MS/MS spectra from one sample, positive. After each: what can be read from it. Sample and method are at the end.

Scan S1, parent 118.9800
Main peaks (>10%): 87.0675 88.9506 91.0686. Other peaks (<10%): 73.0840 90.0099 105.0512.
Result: Likely inorganic or metal-containing ion. A better scan would help confirm this. (p = 0.78). RT 9.8 min.

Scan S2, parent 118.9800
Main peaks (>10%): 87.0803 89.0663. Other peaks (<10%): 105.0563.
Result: Likely inorganic or metal-containing ion. A better scan would help confirm this. (p = 0.78). RT 9.9 min.

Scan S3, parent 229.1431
Main peaks (>10%): 129.0727 147.0797 [C10H11O+ (C2H10O3 lost)] 193.1078 211.1319 [C12H19O3+ (H2O lost)]. Other peaks (<10%): 111.0546 141.1045 183.0577 186.0453 187.0859 196.9802.
Result: Likely formula C12H20O4 ([M+H]+, ion C12H21O4+). (p = 0.72). RT 9.9 min.

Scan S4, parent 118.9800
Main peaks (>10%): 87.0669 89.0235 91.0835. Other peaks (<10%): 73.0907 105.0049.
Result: Likely inorganic or metal-containing ion. A better scan would help confirm this. (p = 0.78). RT 9.9 min.

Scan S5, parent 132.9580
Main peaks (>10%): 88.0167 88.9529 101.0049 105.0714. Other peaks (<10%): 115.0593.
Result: Likely inorganic or metal-containing ion. A better scan would help confirm this. (p = 0.57). RT 9.9 min.

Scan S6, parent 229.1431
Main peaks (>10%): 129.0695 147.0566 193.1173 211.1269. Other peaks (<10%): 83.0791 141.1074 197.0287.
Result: Tentative composition C12H21O4+. A better scan would help confirm this. Much of the strong signal is not assigned to this ion. RT 9.8 min.

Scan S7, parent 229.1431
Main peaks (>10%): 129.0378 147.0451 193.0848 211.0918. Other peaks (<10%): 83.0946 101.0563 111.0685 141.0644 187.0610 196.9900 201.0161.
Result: Tentative composition C12H21O4+. A better scan would help confirm this. Much of the strong signal is not assigned to this ion. RT 9.8 min.

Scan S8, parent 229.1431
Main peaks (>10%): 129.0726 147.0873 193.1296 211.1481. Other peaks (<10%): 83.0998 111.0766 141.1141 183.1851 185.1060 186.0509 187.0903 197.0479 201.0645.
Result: Composition C12H21O4+; not identified further. A better scan would help confirm this. Much of the strong signal is not assigned to this ion. RT 9.9 min.

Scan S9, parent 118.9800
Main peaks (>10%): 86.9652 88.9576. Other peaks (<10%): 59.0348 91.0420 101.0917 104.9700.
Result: Likely inorganic or metal-containing ion. A better scan would help confirm this. (p = 0.78). RT 9.8 min.

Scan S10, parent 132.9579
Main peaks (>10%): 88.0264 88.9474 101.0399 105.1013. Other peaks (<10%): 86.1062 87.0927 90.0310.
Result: Likely inorganic or metal-containing ion. A better scan would help confirm this. (p = 0.53). RT 9.9 min.

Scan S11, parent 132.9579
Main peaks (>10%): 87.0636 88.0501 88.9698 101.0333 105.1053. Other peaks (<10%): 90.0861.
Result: Likely inorganic or metal-containing ion. A better scan would help confirm this. (p = 0.62). RT 9.8 min.

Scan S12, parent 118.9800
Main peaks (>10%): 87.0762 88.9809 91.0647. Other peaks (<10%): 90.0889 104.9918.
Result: Likely inorganic or metal-containing ion. A better scan would help confirm this. (p = 0.78). RT 9.8 min.

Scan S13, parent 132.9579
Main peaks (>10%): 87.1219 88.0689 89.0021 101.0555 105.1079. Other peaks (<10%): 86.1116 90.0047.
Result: Likely inorganic or metal-containing ion. A better scan would help confirm this. (p = 0.66). RT 9.8 min.

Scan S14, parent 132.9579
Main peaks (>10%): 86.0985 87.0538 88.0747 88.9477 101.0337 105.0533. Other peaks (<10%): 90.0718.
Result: Likely inorganic or metal-containing ion. A better scan would help confirm this. (p = 0.67). RT 9.8 min.

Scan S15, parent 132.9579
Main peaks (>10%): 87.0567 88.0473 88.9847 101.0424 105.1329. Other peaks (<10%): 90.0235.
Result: Likely inorganic or metal-containing ion. A better scan would help confirm this. (p = 0.70). RT 9.8 min.

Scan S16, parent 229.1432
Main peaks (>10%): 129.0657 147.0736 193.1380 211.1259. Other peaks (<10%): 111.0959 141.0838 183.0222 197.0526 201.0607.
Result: Tentative composition C12H21O4+. A better scan would help confirm this. Much of the strong signal is not assigned to this ion. RT 9.8 min.

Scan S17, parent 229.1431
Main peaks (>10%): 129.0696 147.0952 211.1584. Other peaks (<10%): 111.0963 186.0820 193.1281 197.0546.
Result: Tentative composition C12H21O4+. A better scan would help confirm this. Much of the strong signal is not assigned to this ion. RT 9.8 min.

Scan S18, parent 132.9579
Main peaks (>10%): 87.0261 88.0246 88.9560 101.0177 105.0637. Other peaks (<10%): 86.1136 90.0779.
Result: Likely inorganic or metal-containing ion. A better scan would help confirm this. (p = 0.78). RT 9.8 min.

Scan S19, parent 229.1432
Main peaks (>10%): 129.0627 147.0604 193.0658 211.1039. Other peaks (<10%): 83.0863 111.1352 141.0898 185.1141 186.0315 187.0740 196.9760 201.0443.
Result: Tentative composition C12H21O4+. A better scan would help confirm this. Much of the strong signal is not assigned to this ion. RT 9.9 min.

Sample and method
Organism: Homo sapiens
MS platform: LTQ Orbitrap Velos (Thermo Scientific)
Preparation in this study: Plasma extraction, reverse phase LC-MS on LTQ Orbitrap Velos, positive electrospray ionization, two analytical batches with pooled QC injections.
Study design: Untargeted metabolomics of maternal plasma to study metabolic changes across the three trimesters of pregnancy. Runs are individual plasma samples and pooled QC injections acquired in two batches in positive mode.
Run details: material: maternal plasma
Study: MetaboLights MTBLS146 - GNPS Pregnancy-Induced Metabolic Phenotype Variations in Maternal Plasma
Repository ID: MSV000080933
